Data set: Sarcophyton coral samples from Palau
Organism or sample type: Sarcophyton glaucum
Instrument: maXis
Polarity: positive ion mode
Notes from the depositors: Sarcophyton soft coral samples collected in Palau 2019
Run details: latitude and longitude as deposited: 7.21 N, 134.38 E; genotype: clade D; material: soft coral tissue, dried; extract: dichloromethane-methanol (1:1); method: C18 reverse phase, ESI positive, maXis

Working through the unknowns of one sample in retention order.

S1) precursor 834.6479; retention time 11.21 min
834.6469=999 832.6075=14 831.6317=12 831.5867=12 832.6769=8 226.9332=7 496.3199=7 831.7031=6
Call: Best ion formula, uncertain: C47H89NNaO9+. Another ion of the same compound would help confirm this.

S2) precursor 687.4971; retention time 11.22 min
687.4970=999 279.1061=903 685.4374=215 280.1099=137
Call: Formula candidates: C35H72N2NaO7S+ (score 0.13, explains 72%). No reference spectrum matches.

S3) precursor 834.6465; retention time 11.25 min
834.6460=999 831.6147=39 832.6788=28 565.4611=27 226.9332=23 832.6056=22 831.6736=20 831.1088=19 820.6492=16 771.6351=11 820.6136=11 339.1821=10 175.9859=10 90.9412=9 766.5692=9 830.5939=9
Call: Best ion formula, uncertain: C47H89NNaO9+. Another ion of the same compound would help confirm this.

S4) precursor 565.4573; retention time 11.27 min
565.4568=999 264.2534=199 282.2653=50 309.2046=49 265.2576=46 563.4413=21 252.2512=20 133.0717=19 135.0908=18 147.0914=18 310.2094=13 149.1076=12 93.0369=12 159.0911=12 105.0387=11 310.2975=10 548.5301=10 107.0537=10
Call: Fragments with one fitting formula: 149.1076 C9H13N2+. No confident formula. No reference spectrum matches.

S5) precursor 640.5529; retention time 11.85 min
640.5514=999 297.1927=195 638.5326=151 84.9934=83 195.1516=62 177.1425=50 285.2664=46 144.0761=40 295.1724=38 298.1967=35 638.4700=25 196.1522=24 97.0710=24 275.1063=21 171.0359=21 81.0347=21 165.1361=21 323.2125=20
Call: No confident formula. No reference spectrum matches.

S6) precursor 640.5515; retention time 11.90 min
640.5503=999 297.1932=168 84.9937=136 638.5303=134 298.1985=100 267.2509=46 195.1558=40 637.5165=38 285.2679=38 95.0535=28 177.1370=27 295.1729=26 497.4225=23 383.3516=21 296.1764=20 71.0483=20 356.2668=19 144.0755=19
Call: No confident formula. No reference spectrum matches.

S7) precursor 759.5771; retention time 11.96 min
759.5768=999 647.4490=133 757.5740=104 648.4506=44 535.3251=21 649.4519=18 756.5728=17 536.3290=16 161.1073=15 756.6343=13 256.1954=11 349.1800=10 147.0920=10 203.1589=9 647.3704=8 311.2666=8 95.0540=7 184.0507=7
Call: Fragments with one fitting formula: 161.1073 C10H13N2+. No confident formula. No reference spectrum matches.

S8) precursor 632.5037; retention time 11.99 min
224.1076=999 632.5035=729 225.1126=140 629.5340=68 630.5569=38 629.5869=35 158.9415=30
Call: Formula candidates: C35H71NO6P+ (score 0.25, explains 58%). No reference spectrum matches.

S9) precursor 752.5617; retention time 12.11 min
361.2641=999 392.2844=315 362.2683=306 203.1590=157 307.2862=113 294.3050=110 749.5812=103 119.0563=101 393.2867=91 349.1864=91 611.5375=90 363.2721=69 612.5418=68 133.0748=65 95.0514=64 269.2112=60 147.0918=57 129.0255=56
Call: A weak lead: PE O-38:5, C43H78NO7P, [M+H]+. A better scan would help confirm this. (p = 0.69).
Assigned peaks: 269.2112 C16H29O3+ | 611.5375 C41H71O3+

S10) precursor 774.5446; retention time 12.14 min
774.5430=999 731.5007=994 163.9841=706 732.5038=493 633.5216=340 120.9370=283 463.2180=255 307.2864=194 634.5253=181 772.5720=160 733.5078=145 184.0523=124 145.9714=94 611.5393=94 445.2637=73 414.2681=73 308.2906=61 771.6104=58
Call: A weak lead: PE O-38:5, C43H78NO7P, [M+Na]+. Another ion of the same compound would help confirm this. (p = 0.63).
Assigned peaks: 633.5216 C41H70NaO3+ | 731.5007 C41H73NaO7P+ (loss of C2H5N) | 774.5430 C43H78NNaO7P+ (precursor)

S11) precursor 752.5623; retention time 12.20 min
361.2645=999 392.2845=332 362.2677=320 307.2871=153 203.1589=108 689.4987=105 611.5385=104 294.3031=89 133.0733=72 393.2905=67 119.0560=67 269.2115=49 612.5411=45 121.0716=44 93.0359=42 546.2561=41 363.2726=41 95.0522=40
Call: Best ion formula, uncertain: C43H79NO7P+. A better scan would help confirm this. (p = 0.77).
Assigned peaks: 269.2115 C16H29O3+ | 611.5385 C41H71O3+

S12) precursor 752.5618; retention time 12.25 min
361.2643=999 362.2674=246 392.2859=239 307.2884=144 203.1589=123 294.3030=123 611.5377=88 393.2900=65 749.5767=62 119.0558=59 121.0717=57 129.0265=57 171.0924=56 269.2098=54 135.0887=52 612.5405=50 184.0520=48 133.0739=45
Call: Best ion formula, uncertain: C43H79NO7P+. A better scan would help confirm this. (p = 0.76).
Assigned peaks: 611.5377 C41H71O3+

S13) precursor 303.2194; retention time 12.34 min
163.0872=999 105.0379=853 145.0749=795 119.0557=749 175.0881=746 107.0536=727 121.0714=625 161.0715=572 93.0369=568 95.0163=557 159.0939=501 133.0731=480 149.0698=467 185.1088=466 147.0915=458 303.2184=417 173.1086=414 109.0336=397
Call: No confident formula. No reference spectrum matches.

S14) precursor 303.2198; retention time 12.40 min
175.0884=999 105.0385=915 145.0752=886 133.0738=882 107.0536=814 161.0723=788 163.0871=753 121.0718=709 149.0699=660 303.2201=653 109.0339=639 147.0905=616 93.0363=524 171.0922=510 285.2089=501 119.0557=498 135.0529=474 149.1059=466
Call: Losses from the precursor: H2O to 285.2089. Fragments with one fitting formula: 171.0922 C11H11N2+. No confident formula. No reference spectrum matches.

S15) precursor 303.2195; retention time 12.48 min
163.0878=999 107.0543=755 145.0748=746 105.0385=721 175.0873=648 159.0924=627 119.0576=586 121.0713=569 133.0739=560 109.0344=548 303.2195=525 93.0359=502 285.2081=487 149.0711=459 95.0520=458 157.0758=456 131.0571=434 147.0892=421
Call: Losses from the precursor: H2O to 285.2081. No confident formula. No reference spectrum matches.

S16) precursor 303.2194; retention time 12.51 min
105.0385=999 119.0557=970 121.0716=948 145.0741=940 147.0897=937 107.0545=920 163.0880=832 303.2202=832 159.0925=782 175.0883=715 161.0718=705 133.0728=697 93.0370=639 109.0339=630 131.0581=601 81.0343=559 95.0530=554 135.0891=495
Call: No confident formula. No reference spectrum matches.

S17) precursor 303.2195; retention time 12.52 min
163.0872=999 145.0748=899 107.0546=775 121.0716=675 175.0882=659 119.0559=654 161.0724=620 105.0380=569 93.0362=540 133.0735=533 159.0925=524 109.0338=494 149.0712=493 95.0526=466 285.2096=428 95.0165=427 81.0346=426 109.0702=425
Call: Losses from the precursor: H2O to 285.2096. No confident formula. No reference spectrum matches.
